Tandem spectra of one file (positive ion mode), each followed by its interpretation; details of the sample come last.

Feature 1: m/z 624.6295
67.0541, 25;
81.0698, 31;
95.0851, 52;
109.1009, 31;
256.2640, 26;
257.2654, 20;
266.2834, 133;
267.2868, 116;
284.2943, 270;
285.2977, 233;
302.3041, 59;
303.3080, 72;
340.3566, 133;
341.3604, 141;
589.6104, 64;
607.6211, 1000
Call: Ion formula C40H82NO3+; adduct and structure open. Retention time: 33.8 min.

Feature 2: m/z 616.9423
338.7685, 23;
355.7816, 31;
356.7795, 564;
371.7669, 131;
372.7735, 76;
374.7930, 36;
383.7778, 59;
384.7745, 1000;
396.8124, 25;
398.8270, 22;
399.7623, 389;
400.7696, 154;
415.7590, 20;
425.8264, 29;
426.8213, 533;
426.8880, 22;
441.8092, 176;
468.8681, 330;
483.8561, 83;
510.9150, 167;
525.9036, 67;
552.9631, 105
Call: Likely inorganic or metal-containing ion. Retention time: 33.7 min.

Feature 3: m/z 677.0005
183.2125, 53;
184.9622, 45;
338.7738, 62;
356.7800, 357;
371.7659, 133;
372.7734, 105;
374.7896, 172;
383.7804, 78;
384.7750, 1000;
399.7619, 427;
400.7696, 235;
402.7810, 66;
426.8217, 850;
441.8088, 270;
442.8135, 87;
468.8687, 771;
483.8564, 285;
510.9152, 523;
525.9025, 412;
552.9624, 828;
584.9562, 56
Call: Likely inorganic or metal-containing ion. Retention time: 33.8 min.

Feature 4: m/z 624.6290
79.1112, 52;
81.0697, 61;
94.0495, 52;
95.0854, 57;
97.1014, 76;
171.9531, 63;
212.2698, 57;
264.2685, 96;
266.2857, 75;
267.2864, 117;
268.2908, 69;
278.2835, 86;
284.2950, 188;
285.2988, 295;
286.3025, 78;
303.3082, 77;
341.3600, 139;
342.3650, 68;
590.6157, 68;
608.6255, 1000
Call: Ion formula C40H82NO3+; adduct and structure open. This scan alone may not settle the call. Much of the strong signal is not assigned to this ion. Retention time: 33.9 min.

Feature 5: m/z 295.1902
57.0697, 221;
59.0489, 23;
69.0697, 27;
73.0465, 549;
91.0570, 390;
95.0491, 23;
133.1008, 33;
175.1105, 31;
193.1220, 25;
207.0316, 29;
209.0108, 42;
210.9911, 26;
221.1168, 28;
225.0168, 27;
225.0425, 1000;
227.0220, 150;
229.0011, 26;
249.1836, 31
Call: Likely siloxane background ion. Retention time: 33.8 min.

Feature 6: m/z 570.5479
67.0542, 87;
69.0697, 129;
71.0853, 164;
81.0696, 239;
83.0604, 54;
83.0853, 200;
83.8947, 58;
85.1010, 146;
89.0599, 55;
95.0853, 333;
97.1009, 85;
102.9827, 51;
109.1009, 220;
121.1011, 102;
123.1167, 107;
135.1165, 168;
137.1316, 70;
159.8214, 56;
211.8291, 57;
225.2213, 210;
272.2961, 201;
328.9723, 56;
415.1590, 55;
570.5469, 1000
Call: By mass alone: 137.1316 C10H17+, 135.1165 C10H15+, 123.1167 C9H15+, 121.1011 C9H13+, 109.1009 C8H13+, 97.1009 C7H13+, 95.0853 C7H11+, 89.0599 C4H9O2+, 85.1010 C6H13+, 83.0853 C6H11+, 83.0604 C4H7N2+, 81.0696 C6H9+, 71.0853 C5H11+, 69.0697 C5H9+, 67.0542 C5H7+. Often a marker: 89.0599 (polyethylene glycol unit); isomers are possible. Retention time: 33.8 min.

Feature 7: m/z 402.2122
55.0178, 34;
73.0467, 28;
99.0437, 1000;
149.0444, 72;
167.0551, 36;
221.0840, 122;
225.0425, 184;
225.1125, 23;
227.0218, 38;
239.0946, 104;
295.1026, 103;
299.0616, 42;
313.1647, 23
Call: Likely siloxane background ion. Retention time: 33.8 min.

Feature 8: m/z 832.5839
86.0962, 161 "C5H12N+";
146.9815, 205 "C2H5NaO4P+";
184.0731, 1000;
185.0765, 199;
186.0774, 120;
239.0951, 24;
341.3037, 25;
355.0690, 62;
627.5430, 37;
649.5187, 452 "C43H69O4+";
773.5121, 83;
832.5845, 51 "C46H84NNaO8P+ precursor"
Call: Best ion formula, uncertain: C46H84NNaO8P+. Retention time: 33.8 min.

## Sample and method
Species: Homo sapiens
Mass spectrometer: Orbitrap Eclipse
Material: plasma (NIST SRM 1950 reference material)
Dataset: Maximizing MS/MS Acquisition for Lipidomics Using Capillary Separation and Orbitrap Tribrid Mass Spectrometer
Keywords: lipidomics, nanoLC, tribrid instrument
